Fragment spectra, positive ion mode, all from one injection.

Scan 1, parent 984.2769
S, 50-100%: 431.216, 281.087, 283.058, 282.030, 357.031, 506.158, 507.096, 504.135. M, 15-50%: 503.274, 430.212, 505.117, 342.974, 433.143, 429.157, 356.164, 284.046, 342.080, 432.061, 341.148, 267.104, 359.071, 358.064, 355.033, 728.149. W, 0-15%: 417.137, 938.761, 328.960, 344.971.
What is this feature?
Reads as siloxane background ion. This scan alone may not settle the call. (p = 0.93). tR 24.9 min.

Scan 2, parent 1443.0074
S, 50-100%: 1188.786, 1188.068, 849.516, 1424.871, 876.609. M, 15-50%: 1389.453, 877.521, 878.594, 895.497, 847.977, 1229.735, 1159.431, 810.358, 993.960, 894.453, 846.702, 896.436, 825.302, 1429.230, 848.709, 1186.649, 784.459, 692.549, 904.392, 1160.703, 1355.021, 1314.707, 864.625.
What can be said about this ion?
Best ion formula, uncertain: C79H146NO17P2+. Some main peaks are unassigned, so the spectrum may be mixed. tR 24.9 min.

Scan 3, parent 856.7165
S, 50-100%: 184.061 [C8H10NO4+]. M, 15-50%: 856.718 [precursor]. W, 0-15%: 796.721, 714.756, 715.722, 592.505, 813.692, 797.759.
Which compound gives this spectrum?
Best ion formula, uncertain: C50H99NO7P+. This scan alone may not settle the call. (p = 0.72). tR 24.9 min.

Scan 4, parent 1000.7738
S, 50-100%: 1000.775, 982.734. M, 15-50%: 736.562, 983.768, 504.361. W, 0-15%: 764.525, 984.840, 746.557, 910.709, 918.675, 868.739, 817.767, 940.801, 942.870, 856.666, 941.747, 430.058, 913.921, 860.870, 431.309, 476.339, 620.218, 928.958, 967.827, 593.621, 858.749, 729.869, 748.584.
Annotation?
Best ion formula, uncertain: C60H107NO8P+. This scan alone may not settle the call. tR 24.9 min.

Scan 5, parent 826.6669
S, 50-100%: 767.594 [C43H85NaO7P+ (C3H9N lost)], 146.982 [C2H5NaO4P+], 621.620 [C41H81O3+]. M, 15-50%: 643.602. W, 0-15%: 826.671 [precursor], 184.074.
What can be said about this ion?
Likely formula C46H94NO7P ([M+Na]+, ion C46H94NNaO7P+). Class: Glycerophospholipids. (p = 0.78). tR 25.0 min.

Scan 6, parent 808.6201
S, 50-100%: 264.269 [C18H34N+], 164.009, 765.579 [C45H82O7P+ (C2H5N lost)], 120.966. M, 15-50%: 278.285 [C19H36N+], 184.074 [C5H15NO4P+], 645.620 [C43H81O3+], 307.300 [C21H39O+], 667.602 [C45H79O3+], 497.302 [C27H46O6P+]. W, 0-15%: 808.614 [precursor], 145.998, 185.078, 95.086 [C7H11+], 282.280 [C18H36NO+], 186.079, 252.269 [C17H34N+], 363.363 [C25H47O+], 135.117 [C10H15+], 121.101 [C9H13+], 97.065 [C6H9O+], 109.101 [C8H13+], 441.239, 445.270, 266.285 [C18H36N+], 97.101 [C7H13+], 296.296 [C19H38NO+], 630.657 [C43H84NO+].
What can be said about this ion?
Best ion formula, uncertain: C47H87NO7P+. This scan alone may not settle the call. (p = 0.78). tR 25.0 min.

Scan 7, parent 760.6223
S, 50-100%: 392.269. M, 15-50%: 364.251, 369.316 [C26H41O+], 448.332, 742.609 [C43H85NO6P+ (H2O lost)], 184.000 [C3H7NO6P+]. W, 0-15%: 397.365, 313.303, 760.626 [precursor], 619.666, 420.353.
Identity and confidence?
Best ion formula, uncertain: C43H87NO7P+. This scan alone may not settle the call. (p = 0.78). tR 25.0 min.

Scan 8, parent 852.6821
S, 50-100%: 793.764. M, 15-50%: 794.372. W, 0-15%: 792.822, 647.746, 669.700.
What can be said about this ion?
Best ion formula, uncertain: C48H96NNaO7P+. This scan alone may not settle the call. Some main peaks are unassigned, so the spectrum may be mixed. tR 25.0 min.

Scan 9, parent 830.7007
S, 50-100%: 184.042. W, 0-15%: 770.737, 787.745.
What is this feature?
Best ion formula, uncertain: C48H97NO7P+. This scan alone may not settle the call. Some main peaks are unassigned, so the spectrum may be mixed. tR 25.0 min.

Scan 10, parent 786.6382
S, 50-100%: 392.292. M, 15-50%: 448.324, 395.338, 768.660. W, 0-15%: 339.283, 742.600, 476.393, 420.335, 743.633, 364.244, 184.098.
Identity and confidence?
A weak lead: PE O-40:2, C45H88NO7P, [M+H]+. tR 25.1 min.

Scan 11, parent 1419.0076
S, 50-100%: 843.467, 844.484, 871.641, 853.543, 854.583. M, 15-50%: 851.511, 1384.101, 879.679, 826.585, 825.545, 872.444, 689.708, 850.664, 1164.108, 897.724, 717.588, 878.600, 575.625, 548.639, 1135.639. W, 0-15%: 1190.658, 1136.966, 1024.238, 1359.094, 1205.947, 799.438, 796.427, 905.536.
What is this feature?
Best ion formula, uncertain: C77H146NO17P2+. This scan alone may not settle the call. Some main peaks are unassigned, so the spectrum may be mixed. tR 25.1 min.

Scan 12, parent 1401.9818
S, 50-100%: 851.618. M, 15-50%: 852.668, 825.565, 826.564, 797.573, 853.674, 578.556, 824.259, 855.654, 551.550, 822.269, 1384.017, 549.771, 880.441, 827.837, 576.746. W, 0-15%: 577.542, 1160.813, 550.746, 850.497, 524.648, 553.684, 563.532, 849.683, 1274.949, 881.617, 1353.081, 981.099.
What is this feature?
Best ion formula, uncertain: C77H143O17P2+. This ion alone may not settle the call. Some main peaks are unassigned, so the spectrum may be mixed. tR 25.1 min.

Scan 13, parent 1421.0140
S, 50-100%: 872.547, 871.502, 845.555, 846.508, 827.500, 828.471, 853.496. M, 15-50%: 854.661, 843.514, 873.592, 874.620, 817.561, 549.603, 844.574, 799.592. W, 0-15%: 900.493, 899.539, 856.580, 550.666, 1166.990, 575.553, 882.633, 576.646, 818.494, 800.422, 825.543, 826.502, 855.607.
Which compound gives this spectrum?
Best ion formula, uncertain: C77H146NO17P2+. The selected precursor is its M+2 isotope peak. tR 25.1 min.

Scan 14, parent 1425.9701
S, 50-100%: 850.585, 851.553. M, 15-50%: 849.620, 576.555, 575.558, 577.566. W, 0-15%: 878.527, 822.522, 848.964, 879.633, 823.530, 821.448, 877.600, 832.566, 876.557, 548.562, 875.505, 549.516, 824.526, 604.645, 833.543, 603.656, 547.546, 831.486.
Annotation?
Best ion formula, uncertain: C77H142NaO17P2+. The selected precursor is its M+2 isotope peak. tR 25.2 min.

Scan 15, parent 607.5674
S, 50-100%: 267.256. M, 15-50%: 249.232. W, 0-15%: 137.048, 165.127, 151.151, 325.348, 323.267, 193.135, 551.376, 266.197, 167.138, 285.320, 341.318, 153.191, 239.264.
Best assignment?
Composition C39H75O4+; not identified further. This scan alone may not settle the call. Some main peaks are unassigned, so the spectrum may be mixed. tR 25.2 min.

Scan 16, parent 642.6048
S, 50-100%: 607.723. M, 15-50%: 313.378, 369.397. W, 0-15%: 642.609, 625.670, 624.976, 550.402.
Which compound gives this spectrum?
Composition C39H80NO5+; not identified further. This scan alone may not settle the call. Some main peaks are unassigned, so the spectrum may be mixed. tR 25.2 min.

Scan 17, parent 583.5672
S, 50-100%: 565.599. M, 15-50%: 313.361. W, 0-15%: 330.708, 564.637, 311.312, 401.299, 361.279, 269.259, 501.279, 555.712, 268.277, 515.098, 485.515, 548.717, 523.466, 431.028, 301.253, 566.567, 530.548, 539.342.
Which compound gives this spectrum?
Best ion formula, uncertain: C37H75O4+. This scan alone may not settle the call. Some main peaks are unassigned, so the spectrum may be mixed. tR 25.2 min.

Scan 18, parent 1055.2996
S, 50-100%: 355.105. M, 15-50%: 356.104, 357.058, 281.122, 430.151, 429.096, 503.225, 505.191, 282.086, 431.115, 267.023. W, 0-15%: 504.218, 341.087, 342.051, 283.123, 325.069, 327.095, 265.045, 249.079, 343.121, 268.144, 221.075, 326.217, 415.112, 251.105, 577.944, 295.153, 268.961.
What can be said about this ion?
Reads as siloxane background ion. This scan alone may not settle the call. (p = 0.93). tR 25.3 min.

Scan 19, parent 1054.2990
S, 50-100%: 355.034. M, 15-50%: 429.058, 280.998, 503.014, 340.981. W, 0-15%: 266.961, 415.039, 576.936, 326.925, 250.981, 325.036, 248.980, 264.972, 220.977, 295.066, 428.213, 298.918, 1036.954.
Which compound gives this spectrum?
Reads as siloxane background ion. This scan alone may not settle the call. (p = 0.93). tR 25.3 min.

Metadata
Source: Homo sapiens
Mass spectrometer: LTQ Orbitrap Velos
Time: 48 h
Treatment: viral protein N plasmid
Material: cells
Strain: HEK293T
Dataset: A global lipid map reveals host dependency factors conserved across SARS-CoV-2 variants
